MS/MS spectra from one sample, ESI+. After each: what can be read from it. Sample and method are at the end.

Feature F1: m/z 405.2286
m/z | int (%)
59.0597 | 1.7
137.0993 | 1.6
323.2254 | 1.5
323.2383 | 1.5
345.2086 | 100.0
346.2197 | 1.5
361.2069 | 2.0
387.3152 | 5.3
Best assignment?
Precursor loses C2H4O2 to 345.2086. Formula candidates: C24H29N4O2+ (score 0.20, explains 63%). Retention time: 147 s.

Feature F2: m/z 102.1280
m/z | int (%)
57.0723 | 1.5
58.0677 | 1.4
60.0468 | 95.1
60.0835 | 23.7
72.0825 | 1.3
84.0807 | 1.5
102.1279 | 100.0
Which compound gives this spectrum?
Best ion formula, uncertain: C6H16N+. Retention time: 148 s.

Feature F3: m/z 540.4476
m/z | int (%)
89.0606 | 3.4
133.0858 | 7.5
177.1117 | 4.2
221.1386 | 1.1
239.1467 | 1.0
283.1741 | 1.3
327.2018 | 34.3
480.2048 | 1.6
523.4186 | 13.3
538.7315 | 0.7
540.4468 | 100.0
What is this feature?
Likely formula C28H58O8 ([M+NH4]+, ion C28H62NO8+). Estimated probability 0.87. Retention time: 150 s.
Chance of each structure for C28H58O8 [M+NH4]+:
0.26 CCCCCCCCCCCCCCOCCOCCOCCOCCOCCOCCOCCO
0.06 CCCCCCCCCCCCC(C)OCCOCCOCCOCCOCCOCCOCCO (in silico)
0.68 none of these
Fragment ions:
327.2018 = C14H31O8+
523.4186 = C28H59O8+ loss of NH3
540.4468 = C28H62NO8+ precursor

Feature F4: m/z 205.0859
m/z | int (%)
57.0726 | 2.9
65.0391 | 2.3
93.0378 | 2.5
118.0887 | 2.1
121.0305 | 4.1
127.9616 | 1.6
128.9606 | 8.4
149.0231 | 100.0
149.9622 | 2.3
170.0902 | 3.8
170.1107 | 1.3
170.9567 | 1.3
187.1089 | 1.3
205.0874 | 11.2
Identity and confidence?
Likely Monobutyl phthalate, CCCCOC(=O)c1ccccc1C(=O)O or a close isomer (C12H14O4, [M+H-H2O]+). Class: Benzene and substituted derivatives. Estimated probability 0.79. Retention time: 151 s.
Chance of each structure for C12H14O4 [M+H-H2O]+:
0.38 Monobutyl phthalate, CCCCOC(=O)c1ccccc1C(=O)O
0.62 none of these
Fragment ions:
149.0231 = C8H5O3+ loss of C4H8
205.0874 = C12H13O3+ precursor

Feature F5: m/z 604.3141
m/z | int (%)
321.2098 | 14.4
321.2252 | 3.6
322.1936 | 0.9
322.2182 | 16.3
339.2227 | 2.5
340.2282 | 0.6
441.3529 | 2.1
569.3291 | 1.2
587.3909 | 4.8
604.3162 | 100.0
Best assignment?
Formula candidates: C27H51NNaO10S+ (score 0.28, explains 81%). Retention time: 154 s.

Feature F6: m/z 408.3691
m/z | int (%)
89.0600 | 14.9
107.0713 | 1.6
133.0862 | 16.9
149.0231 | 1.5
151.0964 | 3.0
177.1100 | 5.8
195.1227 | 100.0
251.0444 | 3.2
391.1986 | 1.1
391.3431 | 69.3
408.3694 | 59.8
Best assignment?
Tentatively 2-[2-[2-(2-tetradecoxyethoxy)ethoxy]ethoxy]ethanol, CCCCCCCCCCCCCCOCCOCCOCCOCCO or a related isomer (C22H46O5, [M+NH4]+). Class: Organooxygen compounds. Estimated probability 0.51. Retention time: 156 s.
Chance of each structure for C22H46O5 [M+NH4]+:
0.51 2-[2-[2-(2-tetradecoxyethoxy)ethoxy]ethoxy]ethanol, CCCCCCCCCCCCCCOCCOCCOCCOCCO
0.49 none of these
Fragment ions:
195.1227 = C8H19O5+
391.3431 = C22H47O5+ loss of NH3
408.3694 = C22H50NO5+ precursor

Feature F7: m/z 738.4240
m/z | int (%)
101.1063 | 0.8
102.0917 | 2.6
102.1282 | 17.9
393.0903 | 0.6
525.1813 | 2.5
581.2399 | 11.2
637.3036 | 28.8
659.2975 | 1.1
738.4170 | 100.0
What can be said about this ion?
By mass alone: 102.1282 C6H16N+, 102.0917 C5H12NO+. Retention time: 157 s.

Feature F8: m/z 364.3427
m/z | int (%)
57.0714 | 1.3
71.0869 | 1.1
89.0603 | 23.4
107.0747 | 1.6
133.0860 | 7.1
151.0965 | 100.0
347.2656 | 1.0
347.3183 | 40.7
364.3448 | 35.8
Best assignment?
Tentatively 2-[2-(2-tetradecoxyethoxy)ethoxy]ethanol, CCCCCCCCCCCCCCOCCOCCOCCO or a related isomer (C20H42O4, [M+NH4]+). Class: Organooxygen compounds. Estimated probability 0.59. Retention time: 161 s.
Chance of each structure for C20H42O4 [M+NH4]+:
0.59 2-[2-(2-tetradecoxyethoxy)ethoxy]ethanol, CCCCCCCCCCCCCCOCCOCCOCCO
0.41 none of these
Fragment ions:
151.0965 = C6H15O4+
364.3448 = C20H46NO4+ precursor

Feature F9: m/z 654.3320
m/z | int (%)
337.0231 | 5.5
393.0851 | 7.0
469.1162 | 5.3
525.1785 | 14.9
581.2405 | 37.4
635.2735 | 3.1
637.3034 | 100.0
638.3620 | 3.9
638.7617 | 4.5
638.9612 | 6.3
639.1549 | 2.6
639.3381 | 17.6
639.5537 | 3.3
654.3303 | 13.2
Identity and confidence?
[M+NH4]+ of C33H50O8P2; best candidate, uncertain: CC(C)(C)c1ccc(OP2(=O)OCC3(CO2)COP(=O)(Oc2ccc(C(C)(C)C)cc2C(C)(C)C)OC3)c(C(C)(C)C)c1. Estimated probability 0.63. Retention time: 162 s.
Chance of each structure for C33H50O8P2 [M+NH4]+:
0.63 CC(C)(C)c1ccc(OP2(=O)OCC3(CO2)COP(=O)(Oc2ccc(C(C)(C)C)cc2C(C)(C)C)OC3)c(C(C)(C)C)c1
0.37 none of these
Fragment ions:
337.0231 = C11H15O8P2+
393.0851 = C15H23O8P2+
469.1162 = C21H27O8P2+
525.1785 = C25H35O8P2+
581.2405 = C29H43O8P2+ loss of C4H11N
637.3034 = C33H51O8P2+ loss of NH3
654.3303 = C33H54NO8P2+ precursor

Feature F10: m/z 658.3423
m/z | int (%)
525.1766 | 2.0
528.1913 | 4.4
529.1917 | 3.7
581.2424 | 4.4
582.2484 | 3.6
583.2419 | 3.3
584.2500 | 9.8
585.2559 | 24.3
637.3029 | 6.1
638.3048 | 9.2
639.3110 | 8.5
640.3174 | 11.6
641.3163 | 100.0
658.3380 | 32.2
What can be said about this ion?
Precursor loses NH3 to 641.3163. Formula candidates: C32H52NO13+ (score 0.36, explains 38%); C39H46F2N3O4+ (score 0.09, explains 47%). Retention time: 162 s.

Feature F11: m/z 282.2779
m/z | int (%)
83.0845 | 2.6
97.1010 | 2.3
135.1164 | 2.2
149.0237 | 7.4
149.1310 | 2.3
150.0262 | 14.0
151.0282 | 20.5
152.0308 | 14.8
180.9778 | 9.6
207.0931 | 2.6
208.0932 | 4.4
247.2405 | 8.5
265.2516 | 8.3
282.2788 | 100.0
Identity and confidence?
Best ion formula, uncertain: C18H36NO+. Retention time: 165 s.

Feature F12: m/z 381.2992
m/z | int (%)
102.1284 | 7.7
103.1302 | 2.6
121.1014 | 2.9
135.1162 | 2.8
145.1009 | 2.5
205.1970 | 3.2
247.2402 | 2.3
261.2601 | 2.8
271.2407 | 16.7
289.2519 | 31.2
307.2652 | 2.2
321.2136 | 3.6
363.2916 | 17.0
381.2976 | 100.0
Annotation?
By mass alone: 145.1009 C11H13+, 135.1162 C10H15+, 121.1014 C9H13+, 102.1284 C6H16N+. Retention time: 168 s.

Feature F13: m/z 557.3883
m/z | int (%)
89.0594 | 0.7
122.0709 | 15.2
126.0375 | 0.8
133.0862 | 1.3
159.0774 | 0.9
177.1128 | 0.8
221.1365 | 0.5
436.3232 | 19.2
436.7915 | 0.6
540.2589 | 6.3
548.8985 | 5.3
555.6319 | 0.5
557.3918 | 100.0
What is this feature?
By mass alone: 133.0862 C6H13O3+, 122.0709 C6H8N3+. Retention time: 168 s.

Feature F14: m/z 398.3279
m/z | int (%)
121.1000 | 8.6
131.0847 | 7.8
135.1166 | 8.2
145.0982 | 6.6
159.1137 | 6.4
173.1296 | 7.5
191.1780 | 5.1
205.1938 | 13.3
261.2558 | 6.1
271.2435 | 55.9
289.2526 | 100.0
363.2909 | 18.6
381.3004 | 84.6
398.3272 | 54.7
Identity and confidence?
Likely formula C23H40O4 ([M+NH4]+, ion C23H44NO4+). Class: Glycerolipids. Estimated probability 0.99. Retention time: 170 s.
Fragment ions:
131.0847 = C10H11+
135.1166 = C10H15+
289.2526 = C20H33O+
363.2909 = C23H39O3+ loss of H2O + NH3
381.3004 = C23H41O4+ loss of NH3
398.3272 = C23H44NO4+ precursor

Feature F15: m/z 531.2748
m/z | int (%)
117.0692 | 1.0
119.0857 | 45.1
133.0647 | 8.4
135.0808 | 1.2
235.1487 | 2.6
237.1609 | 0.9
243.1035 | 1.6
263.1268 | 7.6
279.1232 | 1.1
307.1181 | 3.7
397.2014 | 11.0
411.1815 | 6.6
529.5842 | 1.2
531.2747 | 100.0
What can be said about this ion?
Best ion formula, uncertain: C33H39O6+. This ion alone may not settle the call. Estimated probability 0.63. Retention time: 170 s.
Fragment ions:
119.0857 = C9H11+
133.0647 = C9H9O+
235.1487 = C18H19+
263.1268 = C15H19O4+
307.1181 = C16H19O6+
397.2014 = C24H29O5+
411.1815 = C24H27O6+
531.2747 = C33H39O6+ precursor

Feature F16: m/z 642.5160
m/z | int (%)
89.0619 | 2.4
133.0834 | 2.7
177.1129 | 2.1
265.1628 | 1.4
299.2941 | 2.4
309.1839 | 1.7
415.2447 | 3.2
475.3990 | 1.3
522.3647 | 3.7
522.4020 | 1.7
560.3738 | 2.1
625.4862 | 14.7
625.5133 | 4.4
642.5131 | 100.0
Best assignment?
Best ion formula, uncertain: C33H72NO10+. The call may need more than this one scan. Retention time: 171 s.

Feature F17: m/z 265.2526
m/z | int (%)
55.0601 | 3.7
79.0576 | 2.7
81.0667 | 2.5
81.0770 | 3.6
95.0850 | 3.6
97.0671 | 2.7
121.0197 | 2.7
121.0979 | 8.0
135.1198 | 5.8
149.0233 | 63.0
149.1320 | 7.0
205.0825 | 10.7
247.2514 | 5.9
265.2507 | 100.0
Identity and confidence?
Best ion formula, uncertain: C18H33O+. Possibly formed in the source. Retention time: 172 s.

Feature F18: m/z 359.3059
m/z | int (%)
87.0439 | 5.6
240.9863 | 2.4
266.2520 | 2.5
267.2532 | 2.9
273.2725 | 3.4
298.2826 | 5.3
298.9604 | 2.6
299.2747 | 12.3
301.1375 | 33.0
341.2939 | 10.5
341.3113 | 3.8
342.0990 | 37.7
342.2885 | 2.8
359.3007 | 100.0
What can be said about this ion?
Precursor loses H2O to 341.2939. By mass alone: 87.0439 C4H7O2+. Retention time: 172 s.

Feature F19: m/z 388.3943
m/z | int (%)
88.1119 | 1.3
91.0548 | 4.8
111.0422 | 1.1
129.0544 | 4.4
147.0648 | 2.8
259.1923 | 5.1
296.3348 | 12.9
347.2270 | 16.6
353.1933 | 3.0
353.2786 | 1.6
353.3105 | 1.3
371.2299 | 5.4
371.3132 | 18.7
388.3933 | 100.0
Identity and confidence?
Composition C27H50N+; not identified further. Retention time: 173 s.

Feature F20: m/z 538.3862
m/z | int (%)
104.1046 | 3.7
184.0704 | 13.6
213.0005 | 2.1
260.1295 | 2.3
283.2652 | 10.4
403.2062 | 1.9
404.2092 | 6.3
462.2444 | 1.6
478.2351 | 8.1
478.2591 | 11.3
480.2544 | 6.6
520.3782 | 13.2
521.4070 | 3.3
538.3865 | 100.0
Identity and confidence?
Best ion formula, uncertain: C27H57NO7P+. This scan alone may not settle the call. Retention time: 173 s.

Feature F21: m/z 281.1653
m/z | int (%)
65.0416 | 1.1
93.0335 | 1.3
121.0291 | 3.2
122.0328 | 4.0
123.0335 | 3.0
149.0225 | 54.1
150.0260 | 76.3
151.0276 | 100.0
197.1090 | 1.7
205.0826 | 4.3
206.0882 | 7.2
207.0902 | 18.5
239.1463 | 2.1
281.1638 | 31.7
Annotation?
Best ion formula, uncertain: C16H23O4+. What was isolated is the M+2 isotope of that ion. Retention time: 175 s.

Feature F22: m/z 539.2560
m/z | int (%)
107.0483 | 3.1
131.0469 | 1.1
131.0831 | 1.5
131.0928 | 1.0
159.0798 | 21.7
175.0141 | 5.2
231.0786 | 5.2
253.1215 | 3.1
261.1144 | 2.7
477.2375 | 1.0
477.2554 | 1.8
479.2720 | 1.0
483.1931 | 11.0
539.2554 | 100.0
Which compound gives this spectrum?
Precursor loses C4H8 to 483.1931. Formula candidates: C21H39N4O12+ (score 0.13, explains 90%). Retention time: 176 s.

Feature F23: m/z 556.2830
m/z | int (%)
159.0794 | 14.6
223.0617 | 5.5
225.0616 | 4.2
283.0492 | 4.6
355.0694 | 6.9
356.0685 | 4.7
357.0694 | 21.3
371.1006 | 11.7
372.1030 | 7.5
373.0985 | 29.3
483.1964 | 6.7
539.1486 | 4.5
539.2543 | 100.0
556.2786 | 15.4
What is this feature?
Precursor loses NH3 to 539.2543. Formula candidates: C30H42N3O5S+ (score 0.15, explains 75%). Retention time: 178 s.

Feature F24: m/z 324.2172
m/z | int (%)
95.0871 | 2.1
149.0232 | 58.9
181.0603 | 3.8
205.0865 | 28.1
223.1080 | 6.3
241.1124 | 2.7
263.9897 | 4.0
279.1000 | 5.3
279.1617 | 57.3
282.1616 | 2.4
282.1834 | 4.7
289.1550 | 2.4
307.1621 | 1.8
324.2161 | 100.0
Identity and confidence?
Best ion formula, uncertain: C18H30NO4+. This scan alone may not settle the call. Retention time: 179 s.

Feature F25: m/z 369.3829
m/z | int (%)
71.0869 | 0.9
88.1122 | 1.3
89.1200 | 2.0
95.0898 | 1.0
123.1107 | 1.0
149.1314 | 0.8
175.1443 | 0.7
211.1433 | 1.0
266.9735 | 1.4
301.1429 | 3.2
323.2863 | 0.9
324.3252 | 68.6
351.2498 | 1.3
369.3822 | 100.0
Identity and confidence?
Likely formula C23H48N2O ([M+H]+, ion C23H49N2O+). This scan alone may not settle the call. Estimated probability 0.71. Retention time: 180 s.
Chance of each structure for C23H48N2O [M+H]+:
0.30 Stearamidopropyl dimethylamine, CCCCCCCCCCCCCCCCCC(=O)NCCCN(C)C
0.23 N-[3-(dimethylamino)propyl]-16-methylheptadecanamide, CC(C)CCCCCCCCCCCCCCC(=O)NCCCN(C)C
0.07 N-[1-(dimethylamino)propan-2-yl]octadecanamide, CCCCCCCCCCCCCCCCCC(=O)NC(C)CN(C)C
0.40 none of these
Fragment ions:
324.3252 = C21H42NO+ loss of C2H7N
369.3822 = C23H49N2O+ precursor

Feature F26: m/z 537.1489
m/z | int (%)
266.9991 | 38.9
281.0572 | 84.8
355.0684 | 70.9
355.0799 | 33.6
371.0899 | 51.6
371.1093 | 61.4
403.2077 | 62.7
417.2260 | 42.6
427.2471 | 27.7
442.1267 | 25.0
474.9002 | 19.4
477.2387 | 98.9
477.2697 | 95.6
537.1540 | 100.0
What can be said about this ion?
Reads as siloxane background ion. This scan alone may not settle the call. Estimated probability 0.93. Retention time: 180 s.

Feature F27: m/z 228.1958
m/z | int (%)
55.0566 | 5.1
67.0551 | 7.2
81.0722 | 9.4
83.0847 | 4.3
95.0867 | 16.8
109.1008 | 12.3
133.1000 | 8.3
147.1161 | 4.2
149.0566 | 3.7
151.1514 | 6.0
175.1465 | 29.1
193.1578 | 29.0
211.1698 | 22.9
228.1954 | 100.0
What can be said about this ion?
Composition C13H26NO2+; not identified further. Retention time: 182 s.

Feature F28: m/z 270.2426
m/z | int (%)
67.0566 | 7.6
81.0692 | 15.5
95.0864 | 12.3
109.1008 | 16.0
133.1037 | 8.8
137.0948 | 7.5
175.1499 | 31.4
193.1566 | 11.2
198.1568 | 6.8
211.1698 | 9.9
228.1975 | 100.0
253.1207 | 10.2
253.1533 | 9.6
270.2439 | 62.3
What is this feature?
By mass alone: 109.1008 C8H13+, 81.0692 C6H9+. Retention time: 182 s.

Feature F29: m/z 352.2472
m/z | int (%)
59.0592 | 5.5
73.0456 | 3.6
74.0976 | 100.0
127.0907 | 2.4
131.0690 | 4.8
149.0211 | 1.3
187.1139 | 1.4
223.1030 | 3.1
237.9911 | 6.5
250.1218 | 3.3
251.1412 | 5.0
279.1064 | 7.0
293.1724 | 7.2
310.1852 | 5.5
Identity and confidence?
Best ion formula, uncertain: C20H34NO4+. This scan alone may not settle the call. Retention time: 182 s.

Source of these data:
Method: positive mode QTOF lipidomics
Run type: pooled QC
Data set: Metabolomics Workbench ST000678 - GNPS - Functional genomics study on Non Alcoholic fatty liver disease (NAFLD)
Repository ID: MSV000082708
